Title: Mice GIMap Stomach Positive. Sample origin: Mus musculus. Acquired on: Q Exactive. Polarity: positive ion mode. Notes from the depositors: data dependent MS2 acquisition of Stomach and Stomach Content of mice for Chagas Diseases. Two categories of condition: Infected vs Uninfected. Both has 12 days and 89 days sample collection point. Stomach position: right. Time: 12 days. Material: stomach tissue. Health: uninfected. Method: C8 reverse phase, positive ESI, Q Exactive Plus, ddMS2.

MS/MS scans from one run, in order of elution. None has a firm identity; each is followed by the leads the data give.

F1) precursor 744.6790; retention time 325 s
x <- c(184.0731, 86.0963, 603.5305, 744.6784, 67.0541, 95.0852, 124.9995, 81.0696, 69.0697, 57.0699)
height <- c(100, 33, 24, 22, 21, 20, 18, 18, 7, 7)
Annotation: By mass alone: 95.0852 C7H11+, 86.0963 C5H12N+, 67.0541 C5H7+.

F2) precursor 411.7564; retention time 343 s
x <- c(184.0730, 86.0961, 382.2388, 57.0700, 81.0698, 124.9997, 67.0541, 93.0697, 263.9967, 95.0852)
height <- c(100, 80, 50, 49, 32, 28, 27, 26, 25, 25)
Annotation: By mass alone: 86.0961 C5H12N+, 81.0698 C6H9+, 57.0700 C4H9+.

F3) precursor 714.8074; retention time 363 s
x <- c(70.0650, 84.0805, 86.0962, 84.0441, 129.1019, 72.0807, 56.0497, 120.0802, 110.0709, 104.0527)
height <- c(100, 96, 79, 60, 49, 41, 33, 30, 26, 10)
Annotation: By mass alone: 86.0962 C5H12N+, 84.0805 C5H10N+, 70.0650 C4H8N+. Commonly read as 86.0962 (leucine or isoleucine immonium), 84.0805 (lysine or pipecolate immonium), 70.0650 (proline immonium), though other structures fit.

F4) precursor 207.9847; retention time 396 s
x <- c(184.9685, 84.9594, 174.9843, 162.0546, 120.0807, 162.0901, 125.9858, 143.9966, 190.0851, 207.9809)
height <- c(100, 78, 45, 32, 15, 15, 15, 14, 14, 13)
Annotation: Likely inorganic or metal-containing ion. A better scan would help confirm this.
